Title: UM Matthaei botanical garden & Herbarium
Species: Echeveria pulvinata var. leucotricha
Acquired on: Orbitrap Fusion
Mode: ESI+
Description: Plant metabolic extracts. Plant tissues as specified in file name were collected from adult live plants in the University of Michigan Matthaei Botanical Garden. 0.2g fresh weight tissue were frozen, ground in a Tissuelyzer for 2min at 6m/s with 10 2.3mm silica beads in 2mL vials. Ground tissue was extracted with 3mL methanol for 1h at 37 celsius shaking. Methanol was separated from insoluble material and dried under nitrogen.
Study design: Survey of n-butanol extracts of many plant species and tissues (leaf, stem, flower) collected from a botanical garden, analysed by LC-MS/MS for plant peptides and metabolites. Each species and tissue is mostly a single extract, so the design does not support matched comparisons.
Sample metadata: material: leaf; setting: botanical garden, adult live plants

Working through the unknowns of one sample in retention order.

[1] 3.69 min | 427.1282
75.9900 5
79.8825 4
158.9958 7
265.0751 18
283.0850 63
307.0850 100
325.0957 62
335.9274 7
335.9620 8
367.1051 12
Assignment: Neutral losses: C6H10O5 to 265.0751. Candidate ion formulas, none certain: C17H23N4O7S+ 0.25. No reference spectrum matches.

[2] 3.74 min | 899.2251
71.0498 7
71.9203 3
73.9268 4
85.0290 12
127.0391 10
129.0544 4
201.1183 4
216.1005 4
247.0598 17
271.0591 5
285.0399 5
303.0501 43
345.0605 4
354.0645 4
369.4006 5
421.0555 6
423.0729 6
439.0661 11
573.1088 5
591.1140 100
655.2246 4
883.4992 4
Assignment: Likely formula C42H42O22 ([M+H]+, ion C42H43O22+). Class: Flavonoids.
Chance of each structure for C42H42O22 [M+H]+: 0.10 CC1OC(OCC2OC(Oc3c(-c4ccc(O)c(O)c4)oc4c(C5c6c(O)cc(O)cc6OC(c6ccc(O)c(O)c6)C5O)c(O)cc(O)c4c3=O)C(O)C(O)C2O)C(O)C(O)C1O (in silico) | 0.90 none of these

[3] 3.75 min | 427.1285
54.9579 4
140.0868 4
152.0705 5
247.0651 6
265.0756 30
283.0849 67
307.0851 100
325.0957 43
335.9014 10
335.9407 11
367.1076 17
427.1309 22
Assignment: Neutral losses: C2H4O2 to 367.1076, C6H10O5 to 265.0756. Candidate ion formulas, none certain: C17H23N4O7S+ 0.51. Top candidate: [M+H]+ of C17H22N4O7S. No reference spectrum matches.

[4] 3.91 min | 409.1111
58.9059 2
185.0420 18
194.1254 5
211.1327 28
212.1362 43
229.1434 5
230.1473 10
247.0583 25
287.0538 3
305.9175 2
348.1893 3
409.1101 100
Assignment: Neutral losses: C6H10O5 to 247.0583. Tentative composition C17H22NaO10+.
Chance of each structure for C17H22O10 [M+Na]+: 0.17 COOc1ccc(C=CC(=O)OC2OC(CO)C(O)C(O)C2O)cc1OC | 0.83 none of these

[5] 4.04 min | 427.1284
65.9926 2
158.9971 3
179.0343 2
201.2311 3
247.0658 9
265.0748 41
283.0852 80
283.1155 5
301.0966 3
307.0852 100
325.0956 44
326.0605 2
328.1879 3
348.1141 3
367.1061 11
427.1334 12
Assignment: Neutral losses: C6H10O5 to 265.0748. Candidate ion formulas, none certain: C17H23N4O7S+ 0.50. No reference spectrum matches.

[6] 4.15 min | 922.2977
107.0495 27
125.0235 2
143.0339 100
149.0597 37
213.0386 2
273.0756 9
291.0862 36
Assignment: Tentative composition C42H52NO22+. Another ion of the same compound would help confirm this.

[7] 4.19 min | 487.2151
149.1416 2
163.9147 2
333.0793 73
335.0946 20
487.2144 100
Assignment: Likely formula C21H36O11 ([M+Na]+, ion C21H36NaO11+). Class: Fatty Acyls.
Chance of each structure for C21H36O11 [M+Na]+: 0.26 C=CC(C)(CCC=C(C)CO)OC1OC(COC2OCC(O)C(O)C2O)C(O)C(O)C1O | 0.09 C=CC(C)(CCC=C(C)CO)OC1OC(COC2OCC(O)(CO)C2O)C(O)C(O)C1O | 0.65 none of these

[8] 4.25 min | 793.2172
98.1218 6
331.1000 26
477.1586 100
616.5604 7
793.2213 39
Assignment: Likely formula C34H42O20 ([M+Na]+, ion C34H42NaO20+). Class: Flavonoids.
Chance of each structure for C34H42O20 [M+Na]+: 0.28 COc1cc(-c2oc3cc(O)cc(O)c3c(=O)c2OC2OC(COC3OC(C)C(O)C(O)C3O)C(O)C(OC3OC(C)C(O)C(O)C3O)C2O)ccc1O | 0.09 Typhaneoside, COc1cc(-c2oc3cc(O)cc(O)c3c(=O)c2OC2OC(COC3OC(C)C(O)C(O)C3O)C(O)C(O)C2OC2OC(C)C(O)C(O)C2O)ccc1O | 0.06 COc1cc(-c2oc3cc(O)cc(O)c3c(=O)c2OC2OC(COC3OC(C)C(O)C(O)C3O)C(OC3OC(C)C(O)C(O)C3O)C(O)C2O)ccc1O | 0.06 COc1cc(-c2oc3cc(O)cc(O)c3c(=O)c2OC2OC(COC3OC(C)C(O)C(OC4OC(C)C(O)C(O)C4O)C3O)C(O)C(O)C2O)ccc1O | 0.51 none of these

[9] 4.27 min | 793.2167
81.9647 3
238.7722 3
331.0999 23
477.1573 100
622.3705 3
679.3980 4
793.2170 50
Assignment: Likely formula C34H42O20 ([M+Na]+, ion C34H42NaO20+). Class: Flavonoids.
Chance of each structure for C34H42O20 [M+Na]+: 0.20 COc1cc(-c2oc3cc(O)cc(O)c3c(=O)c2OC2OC(COC3OC(C)C(O)C(O)C3O)C(O)C(OC3OC(C)C(O)C(O)C3O)C2O)ccc1O | 0.10 Typhaneoside, COc1cc(-c2oc3cc(O)cc(O)c3c(=O)c2OC2OC(COC3OC(C)C(O)C(O)C3O)C(O)C(O)C2OC2OC(C)C(O)C(O)C2O)ccc1O | 0.07 COc1cc(-c2oc3cc(O)cc(O)c3c(=O)c2OC2OC(COC3OC(C)C(O)C(OC4OC(C)C(O)C(O)C4O)C3O)C(O)C(O)C2O)ccc1O | 0.06 COc1cc(-c2oc3cc(O)cc(O)c3c(=O)c2OC2OC(COC3OC(C)C(O)C(O)C3O)C(OC3OC(C)C(O)C(O)C3O)C(O)C2O)ccc1O | 0.57 none of these

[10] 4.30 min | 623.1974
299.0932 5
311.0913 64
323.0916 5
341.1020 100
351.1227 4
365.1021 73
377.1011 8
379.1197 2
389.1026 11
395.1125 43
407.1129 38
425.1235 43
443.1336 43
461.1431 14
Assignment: Neutral losses: C6H12O6 to 443.1336. Tentatively COc1ccc(-c2cc(=O)c3c(O)c(C4OC(CO)C(O)C(O)C4OC4OC(CO)C(O)C(O)C4O)c(OC)cc3o2)cc1 or a related isomer (C29H34O15, [M+H]+). Class: Flavonoids.

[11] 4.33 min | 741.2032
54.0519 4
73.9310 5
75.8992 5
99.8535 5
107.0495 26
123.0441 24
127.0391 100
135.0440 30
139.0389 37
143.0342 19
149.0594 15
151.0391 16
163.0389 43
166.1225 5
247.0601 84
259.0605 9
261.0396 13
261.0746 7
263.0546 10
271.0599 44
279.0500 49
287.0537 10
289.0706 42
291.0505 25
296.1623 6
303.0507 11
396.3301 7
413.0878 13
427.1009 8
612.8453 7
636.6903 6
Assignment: Likely formula C36H36O17 ([M+H]+, ion C36H37O17+). Class: Flavonoids.
Chance of each structure for C36H36O17 [M+H]+: 0.06 7-O-Glucopyranosylcatechin-(4alpha->8)-catechin, OCC1OC(Oc2cc(O)c3c(c2)OC(c2ccc(O)c(O)c2)C(O)C3c2c(O)cc(O)c3c2OC(c2ccc(O)c(O)c2)C(O)C3)C(O)C(O)C1O | 0.05 OCC1OC(OC2C(c3ccc(O)c(O)c3)Oc3cc(O)cc(O)c3C2c2c(O)cc(O)c3c2OC(c2ccc(O)c(O)c2)C(O)C3)C(O)C(O)C1O | 0.89 none of these

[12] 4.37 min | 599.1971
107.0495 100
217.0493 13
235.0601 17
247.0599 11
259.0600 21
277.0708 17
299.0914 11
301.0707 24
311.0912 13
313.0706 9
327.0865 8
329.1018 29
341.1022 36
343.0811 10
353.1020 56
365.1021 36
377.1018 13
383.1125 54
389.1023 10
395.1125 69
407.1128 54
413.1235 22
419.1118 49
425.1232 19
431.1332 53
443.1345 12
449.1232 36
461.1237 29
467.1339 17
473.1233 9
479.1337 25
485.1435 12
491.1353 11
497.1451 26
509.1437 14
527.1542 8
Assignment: Tentatively Phloretin + C-Hex, C-Hex, O=C(CCc1ccc(O)cc1)c1c(O)c(C2OC(CO)C(O)C(O)C2O)c(O)c(C2OC(CO)C(O)C(O)C2O)c1O (C27H34O15, [M+H]+).

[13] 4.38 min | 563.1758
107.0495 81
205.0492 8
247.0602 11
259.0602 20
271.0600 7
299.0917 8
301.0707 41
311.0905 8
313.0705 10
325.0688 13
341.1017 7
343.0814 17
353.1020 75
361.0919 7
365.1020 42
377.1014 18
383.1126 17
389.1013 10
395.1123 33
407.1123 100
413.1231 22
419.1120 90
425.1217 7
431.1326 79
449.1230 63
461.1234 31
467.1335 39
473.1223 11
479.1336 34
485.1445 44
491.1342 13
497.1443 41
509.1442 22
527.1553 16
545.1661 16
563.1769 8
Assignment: Neutral losses: H2O to 545.1661, 2 H2O to 527.1553, 3 H2O to 509.1442, C6H12O6 to 383.1126. The ion is C27H31O13+.

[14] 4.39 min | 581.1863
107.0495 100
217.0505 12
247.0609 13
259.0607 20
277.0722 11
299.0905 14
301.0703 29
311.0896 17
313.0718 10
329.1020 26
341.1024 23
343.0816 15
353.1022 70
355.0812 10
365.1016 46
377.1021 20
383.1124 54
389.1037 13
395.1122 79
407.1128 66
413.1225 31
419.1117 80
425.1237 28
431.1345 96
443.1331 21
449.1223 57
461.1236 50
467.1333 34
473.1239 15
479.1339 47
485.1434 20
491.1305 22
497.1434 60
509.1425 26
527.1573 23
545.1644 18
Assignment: Likely formula C27H32O14 ([M+H]+, ion C27H33O14+).

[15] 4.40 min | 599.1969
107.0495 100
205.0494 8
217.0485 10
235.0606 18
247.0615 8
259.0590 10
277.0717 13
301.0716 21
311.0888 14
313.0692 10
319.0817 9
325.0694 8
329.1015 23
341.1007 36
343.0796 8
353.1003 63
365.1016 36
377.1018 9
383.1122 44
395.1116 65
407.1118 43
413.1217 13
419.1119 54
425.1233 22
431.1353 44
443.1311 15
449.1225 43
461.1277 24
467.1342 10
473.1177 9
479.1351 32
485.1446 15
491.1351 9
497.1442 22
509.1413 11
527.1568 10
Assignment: [M+H]+ of C27H34O15, probably Phloretin + C-Hex, C-Hex, O=C(CCc1ccc(O)cc1)c1c(O)c(C2OC(CO)C(O)C(O)C2O)c(O)c(C2OC(CO)C(O)C(O)C2O)c1O.
